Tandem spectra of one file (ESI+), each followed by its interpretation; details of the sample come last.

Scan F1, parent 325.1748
strong (>30%): 164.0704 [C9H10NO2+] 182.0807 [C9H12NO3+]
medium (5-30%): 81.0298 126.0895 136.0760 [C8H10NO+] 165.0694 [C13H9+] 183.0820 323.1886 325.1706 [C16H25N2O5+ (precursor)]
weak (<5%): 147.1113 [C6H15N2O2+] 173.1297 207.0827 278.0498 278.1474 305.1841 307.1876 313.0807 323.2407
Result: Tentative composition C16H25N2O5+. This ion alone may not settle the call. Confidence 0.61. tR 2.7 min.

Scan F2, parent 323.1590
strong (>30%): 164.0695 [C9H10NO2+] 182.0805 [C9H12NO3+]
medium (5-30%): 124.0745 [C7H10NO+] 136.0743 [C8H10NO+] 165.0719 183.0817 323.1613 [C16H23N2O5+ (precursor)]
weak (<5%): 321.1815
Result: Tentative composition C16H23N2O5+. Confidence 0.51. tR 2.5 min.

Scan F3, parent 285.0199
strong (>30%): 156.0103 [C6H6NO2S+] 285.0204 [C10H10ClN4O2S+ (precursor)]
medium (5-30%): 92.0495 [C6H6N+] 108.0441 [C6H6NO+] 157.0138
Result: [M+H]+ of C10H9ClN4O2S; best candidate, uncertain: Sulfachloropyridazine, Nc1ccc(S(=O)(=O)Nc2ccc(Cl)nn2)cc1. Likely class: Benzene and substituted derivatives. Confidence 0.57. tR 2.4 min.
Chance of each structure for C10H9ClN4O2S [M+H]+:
- Sulfachloropyridazine, Nc1ccc(S(=O)(=O)Nc2ccc(Cl)nn2)cc1 (57%)
- Sulfaclozine, Nc1ccc(S(=O)(=O)Nc2cncc(Cl)n2)cc1 (4%)
- not listed (39%)

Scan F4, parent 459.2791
strong (>30%): 89.0585 [C4H9O2+ from *CCOCCO] 133.0863 [C6H13O3+ from *CCOCCOCCO] 177.1113 [C8H17O4+ from *CCOCCOCCOCCO] 459.2787 [C20H43O11+ (precursor)]
medium (5-30%): 221.1401 229.1224 [C15H17O2+] 415.2606 457.1734 457.2507
weak (<5%): 87.0936 107.0706 [C4H11O3+ from *OCCOCCO] 219.1231 [C10H19O5+] 333.1058 353.2246 416.2591 441.2648 [C20H41O10+ (loss of H2O)] 456.2031 456.7365
Result: Likely decaethylene glycol, OCCOCCOCCOCCOCCOCCOCCOCCOCCOCCO (C20H42O11, [M+H]+). Likely class: Organooxygen compounds. Confidence 0.83. tR 2.4 min.
Chance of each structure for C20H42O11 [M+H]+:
- decaethylene glycol, OCCOCCOCCOCCOCCOCCOCCOCCOCCOCCO (83%)
- not listed (17%)

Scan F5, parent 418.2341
strong (>30%): 294.1567 418.2333 [C23H28N7O+ (precursor)]
medium (5-30%): 193.0957 [C8H11N5O+•] 293.1445 295.1573 416.2208
weak (<5%): 120.0830 166.0851 [C7H10N4O+•] 179.0906 207.1109 258.1056 275.1387 387.1019 398.1802 399.1291 416.1342 416.1690 416.2764
Result: C23H28N7O+; most likely C23H27N7O as [M+H]+. No structure assigned. Confidence 0.83. tR 2.7 min.
Chance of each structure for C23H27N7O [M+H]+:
- O=C1NCC2(CCCC2)n2c1cc1cnc(Nc3ccc(N4CCCCC4)cn3)nc12 (20%)
- not listed (80%)

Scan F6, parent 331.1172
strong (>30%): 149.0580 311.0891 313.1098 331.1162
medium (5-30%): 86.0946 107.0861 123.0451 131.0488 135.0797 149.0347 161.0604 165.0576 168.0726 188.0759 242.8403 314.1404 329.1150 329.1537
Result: Small ions: 107.0861 C8H11+. tR 2.6 min.

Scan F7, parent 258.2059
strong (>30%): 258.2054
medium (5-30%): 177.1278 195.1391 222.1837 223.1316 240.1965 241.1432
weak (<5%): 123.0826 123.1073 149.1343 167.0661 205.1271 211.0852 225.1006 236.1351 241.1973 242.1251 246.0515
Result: C14H28NO3+; most likely C14H27NO3 as [M+H]+. No structure assigned. tR 2.3 min.

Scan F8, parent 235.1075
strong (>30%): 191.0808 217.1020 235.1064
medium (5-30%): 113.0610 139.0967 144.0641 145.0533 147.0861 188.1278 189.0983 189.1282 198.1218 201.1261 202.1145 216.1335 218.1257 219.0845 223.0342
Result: C12H15N2O3+; most likely C12H14N2O3 as [M+H]+. No structure assigned. Much of the strong signal is not assigned to this ion. tR 2.5 min.

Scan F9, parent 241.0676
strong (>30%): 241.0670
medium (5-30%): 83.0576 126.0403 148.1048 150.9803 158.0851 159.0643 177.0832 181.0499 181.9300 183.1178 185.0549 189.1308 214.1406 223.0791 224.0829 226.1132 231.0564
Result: Tentative composition C9H14NaO6+. tR 2.7 min.

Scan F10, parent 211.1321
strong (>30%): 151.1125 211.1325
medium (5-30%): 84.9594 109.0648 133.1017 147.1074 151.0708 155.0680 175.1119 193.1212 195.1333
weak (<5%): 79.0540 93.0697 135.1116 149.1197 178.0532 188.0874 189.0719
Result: Ion formula C12H19O3+; adduct and structure open. This scan alone may not settle the call. tR 2.4 min.

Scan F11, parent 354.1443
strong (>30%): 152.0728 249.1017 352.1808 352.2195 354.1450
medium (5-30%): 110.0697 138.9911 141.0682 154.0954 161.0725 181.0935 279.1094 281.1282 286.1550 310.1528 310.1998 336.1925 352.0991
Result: Mass differences fit CO2 to 310.1528. tR 2.3 min.

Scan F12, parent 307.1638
strong (>30%): 138.0912 [C8H12NO+] 164.0696 [C9H10NO2+] 182.0818 307.1632 [C16H23N2O4+ (precursor)]
medium (5-30%): 80.0514 123.0771 124.0764 126.0909 [C7H12NO+] 136.0745 [C8H10NO+] 152.0714 159.1189 160.1018 166.0851 [C9H12NO2+] 289.1536 [C16H21N2O3+ (loss of H2O)] 291.1695 291.1964 292.1551 305.1385
Result: C16H23N2O4+; most likely C16H22N2O4 as [M+H]+. No structure assigned. Confidence 0.82. tR 2.7 min.

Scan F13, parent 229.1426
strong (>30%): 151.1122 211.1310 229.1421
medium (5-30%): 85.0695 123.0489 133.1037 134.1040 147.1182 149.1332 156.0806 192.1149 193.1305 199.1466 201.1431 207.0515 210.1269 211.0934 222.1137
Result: Tentative composition C12H21O4+. tR 2.4 min.

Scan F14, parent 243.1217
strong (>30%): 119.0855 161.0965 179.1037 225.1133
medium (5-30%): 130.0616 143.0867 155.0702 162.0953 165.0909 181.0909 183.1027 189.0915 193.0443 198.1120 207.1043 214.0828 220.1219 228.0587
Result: Tentative composition C12H19O5+. tR 2.4 min.

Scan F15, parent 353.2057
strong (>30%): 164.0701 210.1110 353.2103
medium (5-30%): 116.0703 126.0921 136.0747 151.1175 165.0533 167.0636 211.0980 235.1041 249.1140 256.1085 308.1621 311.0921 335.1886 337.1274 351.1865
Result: Formula candidates: C18H29N2O5+, score 0.14. Small ions: 116.0703 C5H10NO2+. tR 2.6 min.

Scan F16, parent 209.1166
strong (>30%): 121.0641 [C8H9O+ (loss of C4H8O2)] 191.1053 [C12H15O2+ (loss of H2O)]
medium (5-30%): 79.0535 [C6H7+] 84.9584 121.0978 122.1001 147.1091 149.0571 153.0865 163.1080 164.0710 165.0891 [C10H13O2+ (loss of C2H4O)] 167.0725 170.0133 184.0877 187.0790 187.2169 191.0735
Result: C12H17O3+; most likely C12H16O3 as [M+H]+. No structure assigned. Confidence 0.82. tR 2.3 min.

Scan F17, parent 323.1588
strong (>30%): 164.0704 [C9H10NO2+] 182.0801 [C9H12NO3+]
medium (5-30%): 124.0752 [C7H10NO+] 136.0751 [C8H10NO+] 183.0881
weak (<5%): 138.0916 [C8H12NO+] 306.1421
Result: Tentative composition C16H23N2O5+. Confidence 0.51. tR 2.5 min.

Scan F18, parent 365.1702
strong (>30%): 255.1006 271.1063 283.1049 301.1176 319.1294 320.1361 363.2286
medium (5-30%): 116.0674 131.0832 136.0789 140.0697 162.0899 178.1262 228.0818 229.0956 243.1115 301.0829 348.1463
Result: Mass differences fit C2H6O to 319.1294, C8H13NO5 to 162.0899. tR 2.6 min.

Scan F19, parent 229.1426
strong (>30%): 211.1324 [C12H19O3+ (loss of H2O)]
medium (5-30%): 89.1080 105.0689 [C8H9+] 133.0997 [C10H13+ (loss of C2H8O4)] 147.1189 151.1109 [C10H15O+ (loss of C2H6O3)] 155.0714 175.1088 193.0978 193.1200 201.0979 211.0934 212.1367
weak (<5%): 91.0544 [C7H7+] 123.0443 [C7H7O2+] 157.0965 160.1352 169.0796
Result: Tentative composition C12H21O4+. This scan alone may not settle the call. Confidence 0.80. tR 2.4 min.

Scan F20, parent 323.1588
strong (>30%): 164.0697 [C9H10NO2+] 182.0808 [C9H12NO3+]
medium (5-30%): 124.0750 [C7H10NO+] 136.0754 [C8H10NO+] 165.0729 183.0822 323.1566 [C16H23N2O5+ (precursor)]
Result: Tentative composition C16H23N2O5+. Confidence 0.51. tR 2.5 min.

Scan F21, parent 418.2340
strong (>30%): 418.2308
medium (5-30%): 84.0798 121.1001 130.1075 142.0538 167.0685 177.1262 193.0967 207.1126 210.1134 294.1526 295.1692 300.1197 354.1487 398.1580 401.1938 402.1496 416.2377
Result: Tentative composition C23H28N7O+. This scan alone may not settle the call. tR 2.7 min.

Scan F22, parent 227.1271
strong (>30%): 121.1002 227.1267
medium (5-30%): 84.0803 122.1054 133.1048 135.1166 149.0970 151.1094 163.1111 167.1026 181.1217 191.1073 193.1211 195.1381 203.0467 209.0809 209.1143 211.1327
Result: Mass differences fit CH2O2 to 181.1217, CH2O2 + H2O to 163.1111. Small ions: 135.1166 C10H15+, 121.1002 C9H13+, 84.0803 C5H10N+. Often a marker: 84.0803 (lysine or pipecolate immonium); isomers are possible. tR 2.4 min.

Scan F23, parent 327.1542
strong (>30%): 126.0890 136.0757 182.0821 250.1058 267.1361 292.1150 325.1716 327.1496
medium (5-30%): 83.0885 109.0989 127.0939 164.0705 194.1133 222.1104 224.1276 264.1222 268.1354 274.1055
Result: Tentative composition C15H23N2O6+. tR 2.5 min.

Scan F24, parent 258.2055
strong (>30%): 258.2054 [C14H28NO3+ (precursor)]
medium (5-30%): 222.1826 [C14H24NO+ (loss of 2 H2O)] 240.1945 [C14H26NO2+ (loss of H2O)]
weak (<5%): 107.0853 [C8H11+] 123.0798 [C8H11O+] 123.1168 [C9H15+] 129.1009 140.1007 177.1268 [C12H17O+ (loss of C2H11NO2)] 223.1287 223.1883 240.1599 241.1404 241.2022
Result: C14H28NO3+; most likely C14H27NO3 as [M+H]+. No structure assigned. Confidence 0.83. tR 2.3 min.

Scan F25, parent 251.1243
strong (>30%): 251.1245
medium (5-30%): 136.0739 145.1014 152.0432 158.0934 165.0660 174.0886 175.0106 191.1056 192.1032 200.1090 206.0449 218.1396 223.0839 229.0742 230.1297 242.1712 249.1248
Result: Tentative composition C12H20NaO4+. This ion alone may not settle the call. tR 2.4 min.

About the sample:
Organism: Mus musculus
MS platform: Bruker impact HD (Q-TOF)
Preparation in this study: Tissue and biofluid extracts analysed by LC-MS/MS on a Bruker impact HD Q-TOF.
Sample metadata: time: embryonic day 17.5; treatment: saline (vehicle control); material: feces
Project: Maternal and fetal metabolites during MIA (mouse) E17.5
